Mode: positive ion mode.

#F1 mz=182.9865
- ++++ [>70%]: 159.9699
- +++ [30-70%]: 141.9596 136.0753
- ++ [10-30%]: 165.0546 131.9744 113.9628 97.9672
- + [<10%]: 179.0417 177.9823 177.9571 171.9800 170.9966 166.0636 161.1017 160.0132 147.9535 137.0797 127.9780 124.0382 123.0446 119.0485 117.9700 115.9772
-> Reads as inorganic or metal-containing ion. Eluted at 0.5 min.

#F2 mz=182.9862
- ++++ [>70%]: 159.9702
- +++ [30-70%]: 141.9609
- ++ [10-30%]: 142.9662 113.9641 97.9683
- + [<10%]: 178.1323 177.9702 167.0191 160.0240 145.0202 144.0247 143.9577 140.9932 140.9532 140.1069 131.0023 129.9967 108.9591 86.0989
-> Reads as inorganic or metal-containing ion. Eluted at 1.8 min.

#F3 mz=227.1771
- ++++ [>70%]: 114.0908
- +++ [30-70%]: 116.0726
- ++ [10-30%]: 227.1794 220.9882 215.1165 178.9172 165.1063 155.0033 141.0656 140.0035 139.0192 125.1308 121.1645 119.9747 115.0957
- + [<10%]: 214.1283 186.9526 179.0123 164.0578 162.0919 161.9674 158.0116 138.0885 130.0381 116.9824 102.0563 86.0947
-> Possibly a dimer of the ion at 114.0908. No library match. No formula scored well. By mass alone: 125.1308 C9H17+, 102.0563 C4H8NO2+. Eluted at 1.9 min.

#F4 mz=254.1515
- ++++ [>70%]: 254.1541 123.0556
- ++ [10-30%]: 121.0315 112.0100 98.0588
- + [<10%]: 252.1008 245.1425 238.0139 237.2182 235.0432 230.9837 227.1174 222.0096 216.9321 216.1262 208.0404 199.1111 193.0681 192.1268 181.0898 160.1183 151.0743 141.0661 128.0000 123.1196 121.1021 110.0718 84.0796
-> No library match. Ranked ion formulas (unconfirmed): C10H25NO4P+, score 0.16. By mass alone: 121.1021 C9H13+, 84.0796 C5H10N+. Eluted at 2.0 min.

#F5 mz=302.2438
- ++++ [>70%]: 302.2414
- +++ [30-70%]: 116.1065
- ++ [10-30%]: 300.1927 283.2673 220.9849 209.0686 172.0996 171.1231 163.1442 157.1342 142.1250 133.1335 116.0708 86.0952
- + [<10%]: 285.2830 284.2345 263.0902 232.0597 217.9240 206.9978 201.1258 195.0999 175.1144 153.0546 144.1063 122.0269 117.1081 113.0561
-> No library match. No formula scored well. Precursor loses H2O to 284.2345. By mass alone: 133.1335 C6H17N2O+, 116.0708 C5H10NO2+, 86.0952 C5H12N+. Eluted at 2.0 min.

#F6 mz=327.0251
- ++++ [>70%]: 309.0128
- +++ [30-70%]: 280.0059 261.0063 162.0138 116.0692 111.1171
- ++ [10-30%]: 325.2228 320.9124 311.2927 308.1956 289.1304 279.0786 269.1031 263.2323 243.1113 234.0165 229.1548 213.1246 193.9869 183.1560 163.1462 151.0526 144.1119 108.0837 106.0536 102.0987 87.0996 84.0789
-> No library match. No formula scored well. Precursor loses H2O to 309.0128. By mass alone: 116.0692 C5H10NO2+, 111.1171 C8H15+. Eluted at 2.1 min.

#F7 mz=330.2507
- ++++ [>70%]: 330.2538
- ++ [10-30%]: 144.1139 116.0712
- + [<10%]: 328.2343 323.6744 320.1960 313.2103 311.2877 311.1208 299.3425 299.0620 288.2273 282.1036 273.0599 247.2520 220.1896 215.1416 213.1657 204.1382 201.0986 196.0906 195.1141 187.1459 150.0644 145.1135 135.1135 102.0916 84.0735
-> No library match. No formula scored well. By mass alone: 116.0712 C5H10NO2+. Eluted at 2.1 min.

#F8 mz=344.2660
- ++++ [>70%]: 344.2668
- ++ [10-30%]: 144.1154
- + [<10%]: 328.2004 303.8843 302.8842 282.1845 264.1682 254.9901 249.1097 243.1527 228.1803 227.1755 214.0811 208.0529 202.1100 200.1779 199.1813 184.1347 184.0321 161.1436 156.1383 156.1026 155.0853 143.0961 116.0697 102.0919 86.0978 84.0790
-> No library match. No formula scored well. By mass alone: 116.0697 C5H10NO2+, 86.0978 C5H12N+, 84.0790 C5H10N+. Eluted at 2.5 min.

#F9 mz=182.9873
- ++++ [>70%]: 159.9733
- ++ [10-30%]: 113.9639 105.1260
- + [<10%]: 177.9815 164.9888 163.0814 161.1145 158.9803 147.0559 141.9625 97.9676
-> Reads as inorganic or metal-containing ion. Eluted at 2.7 min.

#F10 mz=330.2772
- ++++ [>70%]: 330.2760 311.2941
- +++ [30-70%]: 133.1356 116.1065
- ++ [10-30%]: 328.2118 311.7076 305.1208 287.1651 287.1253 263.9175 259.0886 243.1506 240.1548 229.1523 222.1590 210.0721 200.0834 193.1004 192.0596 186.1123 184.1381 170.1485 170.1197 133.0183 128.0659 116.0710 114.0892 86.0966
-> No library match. No formula scored well. By mass alone: 116.0710 C5H10NO2+, 86.0966 C5H12N+. Eluted at 2.9 min.

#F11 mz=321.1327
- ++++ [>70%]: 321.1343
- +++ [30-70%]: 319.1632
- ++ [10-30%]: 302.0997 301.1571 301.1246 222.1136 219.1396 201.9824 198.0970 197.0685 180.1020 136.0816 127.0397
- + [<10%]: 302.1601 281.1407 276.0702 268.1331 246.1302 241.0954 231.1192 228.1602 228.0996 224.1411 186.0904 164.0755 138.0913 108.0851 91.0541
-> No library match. No formula scored well. Precursor loses HF to 301.1246. Eluted at 3.1 min.

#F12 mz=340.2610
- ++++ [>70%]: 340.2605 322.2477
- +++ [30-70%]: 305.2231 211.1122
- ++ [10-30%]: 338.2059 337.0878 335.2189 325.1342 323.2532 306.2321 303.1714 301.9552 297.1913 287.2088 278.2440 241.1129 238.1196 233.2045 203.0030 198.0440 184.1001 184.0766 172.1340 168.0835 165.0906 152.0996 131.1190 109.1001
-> Tentative composition C18H34N3O3+. This ion alone may not settle the call. Eluted at 3.1 min.

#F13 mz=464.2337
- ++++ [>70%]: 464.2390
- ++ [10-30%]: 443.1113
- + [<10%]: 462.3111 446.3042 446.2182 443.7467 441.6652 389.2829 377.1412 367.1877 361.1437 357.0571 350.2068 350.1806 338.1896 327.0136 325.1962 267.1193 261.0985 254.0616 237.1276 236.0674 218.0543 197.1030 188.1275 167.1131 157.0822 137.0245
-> Ion formula C21H35N3NaO7+; adduct and structure open. Likely class: Carboxylic acids and derivatives. This ion alone may not settle the call. Eluted at 3.3 min.
Annotated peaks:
137.0245 C7H5O3+
188.1275 C9H18NO3+
237.1276 C17H17O+
261.0985 C11H17O7+
367.1877 C18H27N2O6+
464.2390 C21H35N3NaO7+ (precursor)

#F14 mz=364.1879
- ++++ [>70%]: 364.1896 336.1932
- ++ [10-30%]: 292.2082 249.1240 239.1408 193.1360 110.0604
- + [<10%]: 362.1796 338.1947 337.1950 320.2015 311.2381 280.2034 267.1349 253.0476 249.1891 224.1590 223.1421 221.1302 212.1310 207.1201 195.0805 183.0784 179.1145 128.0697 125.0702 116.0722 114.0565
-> Tentative composition C18H26N3O5+. This scan alone may not settle the call. Eluted at 3.5 min.
Annotated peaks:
110.0604 C6H8NO+
114.0565 C5H8NO2+
116.0722 C5H10NO2+
125.0702 C6H9N2O+
128.0697 C6H10NO2+
195.0805 C14H11O+
223.1421 C12H19N2O2+
249.1240 C13H17N2O3+
267.1349 C13H19N2O4+
280.2034 C15H26N3O2+
336.1932 C17H26N3O4+
364.1896 C18H26N3O5+ (precursor)

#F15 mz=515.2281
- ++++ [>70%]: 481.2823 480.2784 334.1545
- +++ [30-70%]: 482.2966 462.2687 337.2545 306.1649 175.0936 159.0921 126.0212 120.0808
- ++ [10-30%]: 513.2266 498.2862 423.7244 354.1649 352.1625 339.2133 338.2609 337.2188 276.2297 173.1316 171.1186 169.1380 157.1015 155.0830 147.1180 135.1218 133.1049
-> Ion formula C29H31N4O5+; adduct and structure open. This scan alone may not settle the call. Eluted at 3.9 min.

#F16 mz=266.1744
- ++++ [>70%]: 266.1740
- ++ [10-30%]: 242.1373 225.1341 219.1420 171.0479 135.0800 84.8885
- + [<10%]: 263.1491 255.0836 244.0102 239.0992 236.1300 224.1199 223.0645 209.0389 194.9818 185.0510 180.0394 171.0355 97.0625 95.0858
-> Ion formula C13H25NNaO3+; adduct and structure open. This ion alone may not settle the call. Eluted at 4.7 min.

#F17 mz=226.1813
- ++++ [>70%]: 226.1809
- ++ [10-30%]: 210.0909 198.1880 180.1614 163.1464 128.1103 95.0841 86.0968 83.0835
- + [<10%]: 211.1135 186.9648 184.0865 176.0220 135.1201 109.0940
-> Tentative composition C13H24NO2+. This ion alone may not settle the call. Eluted at 4.7 min.

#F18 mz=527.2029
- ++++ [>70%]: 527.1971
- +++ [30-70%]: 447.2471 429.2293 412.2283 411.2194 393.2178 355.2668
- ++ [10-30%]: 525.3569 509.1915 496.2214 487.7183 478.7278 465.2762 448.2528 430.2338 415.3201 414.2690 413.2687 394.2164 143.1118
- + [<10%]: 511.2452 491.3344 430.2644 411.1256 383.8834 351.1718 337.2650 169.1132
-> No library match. No formula scored well. Precursor loses H2O to 509.1915, SO3 to 447.2471, H3PO4 to 429.2293, C6H8O6 to 351.1718. Eluted at 4.8 min.

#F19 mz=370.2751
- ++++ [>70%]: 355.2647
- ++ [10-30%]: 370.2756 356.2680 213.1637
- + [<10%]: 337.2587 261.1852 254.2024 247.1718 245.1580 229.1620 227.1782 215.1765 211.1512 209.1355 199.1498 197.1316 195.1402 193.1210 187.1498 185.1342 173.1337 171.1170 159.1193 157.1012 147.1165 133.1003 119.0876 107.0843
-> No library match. Ranked ion formulas (unconfirmed): C24H36NO2+, score 0.59. Assuming C24H36NO2+: main product ions: 261.1852 C17H25O2+, 227.1782 C17H23+, 213.1637 C16H21+, 199.1498 C15H19+, 193.1210 C12H17O2+, 187.1498 C14H19+, 185.1342 C14H17+, 173.1337 C13H17+, 171.1170 C13H15+, 147.1165 C11H15+, 133.1003 C10H13+. Eluted at 4.9 min.

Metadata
Sample origin: Mus musculus
Acquired on: maXis
Preparation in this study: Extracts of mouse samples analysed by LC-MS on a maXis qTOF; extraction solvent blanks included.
Sample metadata: model: MUP-uPA; genotype: Cd8a knockout
Data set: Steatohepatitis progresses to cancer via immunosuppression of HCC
Keywords: HCC, NAFLD, NASH
Repository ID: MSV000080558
